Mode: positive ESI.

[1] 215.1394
81.070 3
84.045 13 C4H6NO+
86.097 98 C5H12N+
91.054 2
93.070 3
95.049 2
95.086 4 C7H11+
97.051 4
99.092 4
105.070 3
107.086 4 C8H11+
109.065 3
109.101 4
116.071 14 C5H10NO2+ (loss of C5H9NO)
119.086 3
121.101 2
123.080 2
125.071 10 C6H9N2O+ (loss of C4H10O2)
130.050 7 C5H8NO3+ (loss of C5H11N)
133.101 4
137.060 2
137.096 2
139.073 100
151.073 25
151.112 3
153.089 9
155.070 2
169.061 33
169.085 2
169.101 2
169.134 7 C9H17N2O+ (loss of CH2O2)
171.100 5
179.107 3
183.098 2
197.129 2
198.113 99 C10H16NO3+ (loss of NH3)
-> C10H19N2O3+; most likely C10H18N2O3 as [M+H]+. No structure assigned. Likely class: Carboxylic acids and derivatives. Confidence 0.85. RT 114 s.

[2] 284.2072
84.081 2
89.060 64 C4H9O2+
103.076 1
107.070 1
117.055 1
133.086 56
151.097 6 C6H15O4+
177.113 9
195.076 3
195.124 4
199.145 1
238.155 1
239.149 100 C10H23O6+ (loss of C2H7N)
266.141 2
266.184 2
-> [M+NH4]+ of C12H26O6; best candidate, uncertain: 3,6,9,12,15-Pentaoxaheptadecan-1-ol, CCOCCOCCOCCOCCOCCO. Likely class: Organooxygen compounds. Confidence 0.55. RT 116 s.
Structure candidates for C12H26O6 [M+NH4]+, most likely first: 3,6,9,12,15-Pentaoxaheptadecan-1-ol, CCOCCOCCOCCOCCOCCO (55%); something else (45%)

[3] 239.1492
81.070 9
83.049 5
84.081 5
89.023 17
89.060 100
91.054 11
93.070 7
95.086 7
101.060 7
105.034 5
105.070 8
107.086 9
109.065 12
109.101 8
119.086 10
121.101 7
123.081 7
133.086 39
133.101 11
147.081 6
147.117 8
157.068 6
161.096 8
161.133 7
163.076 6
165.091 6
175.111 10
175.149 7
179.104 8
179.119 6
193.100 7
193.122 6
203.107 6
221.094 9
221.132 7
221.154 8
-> Small ions: 89.060 C4H9O2+, 84.081 C5H10N+. Possible markers: 89.060 (polyethylene glycol unit). Tentative formulas, best first: C10H23O6+ 0.47. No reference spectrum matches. RT 122 s.

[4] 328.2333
81.070 8 C6H9+
82.066 6
84.081 8
86.060 7
87.044 8 C4H7O2+
89.060 100 C4H9O2+
90.063 5
95.086 5 C7H11+
98.060 6
101.060 6 C5H9O2+
103.039 22 C4H7O3+
116.071 11
117.055 11 C5H9O3+
119.086 5 C9H11+
121.050 5 C4H9O4+
128.071 12
130.086 8
131.071 8 C6H11O3+
133.086 68
147.081 5 C10H11O+
152.071 6 C8H10NO2+
154.086 5 C8H12NO2+
177.112 22 C8H17O4+
194.117 5
222.075 5
250.072 6
255.136 6
264.088 6
266.091 6
282.145 7
283.175 87 C12H27O7+ (loss of C2H7N)
293.102 5
296.125 7
310.092 5
310.135 9
310.173 5
-> [M+NH4]+ of C14H30O7; best candidate, uncertain: CCOCCOCCOCCOCCOCCOCCO. Likely class: Organooxygen compounds. Confidence 0.55. RT 123 s.
Structure candidates for C14H30O7 [M+NH4]+, most likely first: CCOCCOCCOCCOCCOCCOCCO (55%); something else (45%)

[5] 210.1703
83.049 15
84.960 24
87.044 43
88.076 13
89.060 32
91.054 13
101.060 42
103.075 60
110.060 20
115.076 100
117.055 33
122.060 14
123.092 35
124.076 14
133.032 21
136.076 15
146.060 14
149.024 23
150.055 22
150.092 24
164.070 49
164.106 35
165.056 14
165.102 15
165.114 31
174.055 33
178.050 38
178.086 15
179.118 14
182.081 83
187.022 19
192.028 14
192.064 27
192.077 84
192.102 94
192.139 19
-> Ion formula C9H24NO4+; adduct and structure open. This scan alone may not settle the call. RT 119 s.

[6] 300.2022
81.034 2
84.081 4
85.065 3
86.097 3
87.044 17 C4H7O2+
89.060 100 C4H9O2+
99.045 2
100.076 2
101.060 4
105.070 2
107.071 2
112.051 3
115.076 2
116.071 2
127.076 2
130.086 6
131.070 6 C6H11O3+
133.086 53
140.107 2
151.097 2
154.087 2
164.071 2
177.112 19
187.108 2
191.073 5
195.124 3
219.123 5 C10H19O5+ (loss of C2H11NO2)
221.138 2
237.135 2
239.151 2
254.147 2
255.074 2
255.101 2
282.145 2
282.172 3
283.176 47 C12H27O7+ (loss of NH3)
-> [M+NH4]+ of C12H26O7, probably Hexaethylene glycol, OCCOCCOCCOCCOCCOCCO. Confidence 0.74. RT 119 s.
Structure candidates for C12H26O7 [M+NH4]+, most likely first: Hexaethylene glycol, OCCOCCOCCOCCOCCOCCO (74%); something else (26%)

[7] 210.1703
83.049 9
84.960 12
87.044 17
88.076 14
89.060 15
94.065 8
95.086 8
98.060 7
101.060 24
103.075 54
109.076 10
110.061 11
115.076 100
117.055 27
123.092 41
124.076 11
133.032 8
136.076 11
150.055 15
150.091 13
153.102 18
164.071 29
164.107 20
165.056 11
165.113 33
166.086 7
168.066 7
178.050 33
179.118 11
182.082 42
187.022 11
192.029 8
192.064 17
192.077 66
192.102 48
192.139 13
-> Ion formula C9H24NO4+; adduct and structure open. This scan alone may not settle the call. RT 125 s.

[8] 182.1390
77.060 3
83.086 1
89.060 28 C4H9O2+ (loss of C3H11NO2)
100.112 1
103.076 100 C5H11O2+ (loss of C2H9NO2)
121.086 2
122.060 1
133.086 10
136.076 3
138.086 2
139.071 1
141.032 1
147.102 1
150.055 1
154.086 7
164.071 4
164.107 2
165.112 31 C7H17O4+ (loss of NH3)
-> [M+NH4]+ of C7H16O4, probably Triethylene glycol monomethyl ether, COCCOCCOCCO. Confidence 0.80. RT 121 s.
Structure candidates for C7H16O4 [M+NH4]+, most likely first: Triethylene glycol monomethyl ether, COCCOCCOCCO (80%); something else (20%)

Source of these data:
Source given for the study: environmental samples
Acquired on: Q Exactive
Preparation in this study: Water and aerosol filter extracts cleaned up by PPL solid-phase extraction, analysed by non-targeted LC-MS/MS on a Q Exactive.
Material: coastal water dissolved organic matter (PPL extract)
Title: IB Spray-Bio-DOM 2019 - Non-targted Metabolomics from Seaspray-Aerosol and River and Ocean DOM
